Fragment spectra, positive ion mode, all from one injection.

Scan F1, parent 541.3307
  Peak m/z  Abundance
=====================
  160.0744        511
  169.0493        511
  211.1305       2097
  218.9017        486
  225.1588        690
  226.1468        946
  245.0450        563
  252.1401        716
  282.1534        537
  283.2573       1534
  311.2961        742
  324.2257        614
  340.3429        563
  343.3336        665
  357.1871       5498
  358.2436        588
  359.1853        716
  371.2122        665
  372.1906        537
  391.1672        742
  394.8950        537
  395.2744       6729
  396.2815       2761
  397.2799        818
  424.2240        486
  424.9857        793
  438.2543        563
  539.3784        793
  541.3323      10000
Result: Best ion formula, uncertain: C27H50NaO9+. A better scan would help confirm this. Confidence 0.73. Elutes at 5.5 min.
Peaks:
  541.3323 precursor
  395.2744 C21H40NaO5+
  311.2961 C20H39O2+
  169.0493 C8H9O4+

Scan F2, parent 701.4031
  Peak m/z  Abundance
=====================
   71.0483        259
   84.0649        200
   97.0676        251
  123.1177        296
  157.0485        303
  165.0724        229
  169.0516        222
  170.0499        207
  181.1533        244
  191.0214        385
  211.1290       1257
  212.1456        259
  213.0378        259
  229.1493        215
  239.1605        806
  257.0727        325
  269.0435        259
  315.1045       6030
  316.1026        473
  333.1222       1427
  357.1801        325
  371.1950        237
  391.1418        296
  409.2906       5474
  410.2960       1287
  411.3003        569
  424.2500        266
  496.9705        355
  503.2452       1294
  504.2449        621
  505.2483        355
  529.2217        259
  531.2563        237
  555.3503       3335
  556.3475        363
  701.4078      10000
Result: Tentatively CCCCCCCCCC(CC(=O)O)OC(=O)CC(CCCCCCC)OC1OC(C)C(O)C(O)C1OC1OC(C)C(O)C(O)C1O or a related isomer (C34H62O13, [M+Na]+). Class: Fatty Acyls. Confidence 0.52. Elutes at 5.4 min.
Peaks:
  701.4078 precursor
  555.3503 C28H52NaO9+
  529.2217 C23H38NaO12+
  391.1418 C13H27O13+
  239.1605 C12H24NaO3+
  211.1290 C10H20NaO3+
  123.1177 C9H15+
  71.0483 C4H7O+
Candidates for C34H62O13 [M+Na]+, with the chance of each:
  CCCCCCCCCC(CC(=O)O)OC(=O)CC(CCCCCCC)OC1OC(C)C(O)C(O)C1OC1OC(C)C(O)C(O)C1O 0.38
  other 0.62

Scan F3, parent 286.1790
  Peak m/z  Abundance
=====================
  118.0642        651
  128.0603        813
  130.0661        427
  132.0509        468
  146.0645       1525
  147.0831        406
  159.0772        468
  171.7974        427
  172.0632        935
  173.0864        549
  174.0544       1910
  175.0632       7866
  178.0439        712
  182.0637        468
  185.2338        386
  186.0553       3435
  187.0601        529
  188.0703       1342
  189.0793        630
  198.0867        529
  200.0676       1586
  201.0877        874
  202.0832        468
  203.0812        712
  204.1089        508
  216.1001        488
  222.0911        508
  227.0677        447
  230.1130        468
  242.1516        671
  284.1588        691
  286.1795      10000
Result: Best ion formula, uncertain: C18H24NO2+. Confidence 0.79. Elutes at 6.2 min.
Peaks:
  286.1795 precursor
  242.1516 C16H20NO+ (loss of C2H4O)
  216.1001 C13H14NO2+ (loss of C5H10)
  188.0703 C11H10NO2+ (loss of C7H14)
  186.0553 C11H8NO2+
  174.0544 C10H8NO2+
  130.0661 C9H8N+
  118.0642 C8H8N+
Candidates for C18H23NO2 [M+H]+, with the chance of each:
  1-hydroxy-2-(non-1-en-1-yl)quinolin-4-one, CCCCCCCC=Cc1cc(=O)c2ccccc2n1O 0.14
  3-(5-cyclopropylpentyl)-4-methoxy-1H-quinolin-2-one, COc1c(CCCCCC2CC2)c(=O)[nH]c2ccccc12 0.03
  other 0.83

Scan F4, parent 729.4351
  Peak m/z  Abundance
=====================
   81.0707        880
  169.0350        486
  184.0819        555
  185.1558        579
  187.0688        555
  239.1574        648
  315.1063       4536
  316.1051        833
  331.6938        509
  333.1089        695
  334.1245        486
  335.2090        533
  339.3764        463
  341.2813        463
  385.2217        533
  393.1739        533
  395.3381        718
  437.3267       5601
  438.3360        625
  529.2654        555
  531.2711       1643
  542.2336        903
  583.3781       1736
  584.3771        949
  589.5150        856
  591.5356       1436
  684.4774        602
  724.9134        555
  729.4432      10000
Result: C36H66NaO13+; most likely C36H66O13 as [M+Na]+. No structure assigned. A better scan would help confirm this. Confidence 0.76. Elutes at 5.9 min.
Peaks:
  729.4432 precursor
  583.3781 C30H56NaO9+
  531.2711 C24H44NaO11+
  529.2654 C24H42NaO11+
  335.2090 C16H31O7+
  169.0350 C4H9O7+
  81.0707 C6H9+
Candidates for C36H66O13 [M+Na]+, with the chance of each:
  CCCCCCCCCCCC(CC(=O)OC(CCCCCCC)CC(=O)O)OC1OC(C)C(O)C(O)C1OC1OC(C)C(O)C(O)C1O (in silico) 0.14
  other 0.86

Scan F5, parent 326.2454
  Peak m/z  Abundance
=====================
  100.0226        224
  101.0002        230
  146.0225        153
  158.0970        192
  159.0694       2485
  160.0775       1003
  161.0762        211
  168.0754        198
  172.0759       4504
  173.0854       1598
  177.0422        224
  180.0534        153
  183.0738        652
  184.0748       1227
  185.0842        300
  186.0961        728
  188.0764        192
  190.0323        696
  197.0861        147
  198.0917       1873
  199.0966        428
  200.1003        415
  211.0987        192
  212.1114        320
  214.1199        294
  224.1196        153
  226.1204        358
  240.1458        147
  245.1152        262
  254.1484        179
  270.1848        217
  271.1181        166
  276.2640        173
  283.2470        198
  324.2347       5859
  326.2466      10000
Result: C22H32NO+; most likely C22H31NO as [M+H]+. No structure assigned. Class: Quinolines and derivatives. Confidence 0.97. Elutes at 5.3 min.
Peaks:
  326.2466 precursor
  226.1204 C15H16NO+
  198.0917 C13H12NO+
  184.0748 C12H10NO+
  172.0759 C11H10NO+
  160.0775 C10H10NO+
Candidates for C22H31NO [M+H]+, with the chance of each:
  2-[(E)-tridec-4-enyl]-1H-quinolin-4-one, CCCCCCCCC=CCCCc1cc(=O)c2ccccc2[nH]1 0.30
  3-[(E)-dodec-1-enyl]-2-methyl-1H-quinolin-4-one, CCCCCCCCCCC=Cc1c(C)[nH]c2ccccc2c1=O 0.05
  other 0.65

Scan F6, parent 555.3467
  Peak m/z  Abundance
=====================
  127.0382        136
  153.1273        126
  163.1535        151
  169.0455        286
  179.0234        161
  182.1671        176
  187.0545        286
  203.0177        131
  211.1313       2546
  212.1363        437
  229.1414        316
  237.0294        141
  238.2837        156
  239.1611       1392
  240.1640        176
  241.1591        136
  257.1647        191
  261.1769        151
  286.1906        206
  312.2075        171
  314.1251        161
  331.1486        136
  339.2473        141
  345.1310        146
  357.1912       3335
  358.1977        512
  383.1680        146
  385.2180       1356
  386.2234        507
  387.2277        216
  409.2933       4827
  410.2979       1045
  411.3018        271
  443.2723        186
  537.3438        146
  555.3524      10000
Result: Tentatively CCCCCCCCCC(CC(=O)O)OC(=O)CC(CCCCCCC)OC1OC(C)C(O)C(O)C1O or a related isomer (C28H52O9, [M+Na]+). Class: Fatty Acyls. Confidence 0.52. Elutes at 5.8 min.
Peaks:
  555.3524 precursor
  409.2933 C22H42NaO5+
  239.1611 C12H24NaO3+
  169.0455 C6H10NaO4+
Candidates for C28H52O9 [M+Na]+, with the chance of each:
  CCCCCCCCCC(CC(=O)O)OC(=O)CC(CCCCCCC)OC1OC(C)C(O)C(O)C1O 0.40
  CCCCCCCCCC(CC(=O)OC(CCCCCCC)CC(=O)O)OC1OC(C)C(O)C(O)C1O 0.15
  other 0.45

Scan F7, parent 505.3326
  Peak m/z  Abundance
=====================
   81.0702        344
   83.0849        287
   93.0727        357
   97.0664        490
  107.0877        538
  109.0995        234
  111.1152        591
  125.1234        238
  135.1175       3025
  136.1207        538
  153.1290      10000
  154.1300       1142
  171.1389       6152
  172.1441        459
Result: [M+H]+ of C26H48O9; probably Rha-C10-C10, CCCCCCCC(CC(=O)O)OC(=O)CC(CCCCCCC)OC1OC(C)C(O)C(O)C1O or a near isomer. Class: Fatty Acyls. Confidence 0.78. Elutes at 5.3 min.
Peaks:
  171.1389 C10H19O2+
  153.1290 C10H17O+
  135.1175 C10H15+
  111.1152 C8H15+
  97.0664 C6H9O+
Candidates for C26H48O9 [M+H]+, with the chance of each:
  Rha-C10-C10, CCCCCCCC(CC(=O)O)OC(=O)CC(CCCCCCC)OC1OC(C)C(O)C(O)C1O 0.78
  other 0.22

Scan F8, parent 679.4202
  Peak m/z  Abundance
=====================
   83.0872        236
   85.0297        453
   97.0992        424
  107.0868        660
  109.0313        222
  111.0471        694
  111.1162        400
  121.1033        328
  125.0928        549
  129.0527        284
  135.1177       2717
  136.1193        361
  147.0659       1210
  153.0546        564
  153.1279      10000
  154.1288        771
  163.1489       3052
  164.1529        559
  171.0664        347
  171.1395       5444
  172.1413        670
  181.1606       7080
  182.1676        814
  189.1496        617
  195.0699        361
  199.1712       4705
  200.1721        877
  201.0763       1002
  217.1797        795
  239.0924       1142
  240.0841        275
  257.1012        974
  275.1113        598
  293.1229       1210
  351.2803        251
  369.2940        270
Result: Tentatively CCCCCCCCCC(CC(=O)OC(CCCCCCC)CC(=O)O)OC1OC(C)C(O)C(O)C1OC1OC(C)C(O)C(O)C1O or a related isomer (C34H62O13, [M+H]+). Class: Fatty Acyls. Confidence 0.52. Elutes at 5.4 min.
Peaks:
  293.1229 C12H21O8+
  275.1113 C12H19O7+
  257.1012 C12H17O6+
  239.0924 C12H15O5+
  217.1797 C12H25O3+
  201.0763 C9H13O5+
  199.1712 C12H23O2+
  189.1496 C10H21O3+
  181.1606 C12H21O+
  171.1395 C10H19O2+
  163.1489 C12H19+
  153.1279 C10H17O+
  153.0546 C8H9O3+
  147.0659 C6H11O4+
  135.1177 C10H15+
  111.1162 C8H15+
  107.0868 C8H11+
  85.0297 C4H5O2+
Candidates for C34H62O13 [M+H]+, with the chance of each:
  CCCCCCCCCC(CC(=O)OC(CCCCCCC)CC(=O)O)OC1OC(C)C(O)C(O)C1OC1OC(C)C(O)C(O)C1O 0.18
  CCCCCCCCCC(CC(=O)O)OC(=O)CC(CCCCCCC)OC1OC(C)C(O)C(O)C1OC1OC(C)C(O)C(O)C1O 0.14
  other 0.68

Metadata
Source: Pseudomonas aeruginosa
Instrument: microTOF LC
Study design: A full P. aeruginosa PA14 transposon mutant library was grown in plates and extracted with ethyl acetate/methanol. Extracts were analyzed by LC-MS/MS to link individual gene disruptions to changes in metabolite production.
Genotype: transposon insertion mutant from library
Strain: PA14
Extract: ethyl acetate/methanol
Data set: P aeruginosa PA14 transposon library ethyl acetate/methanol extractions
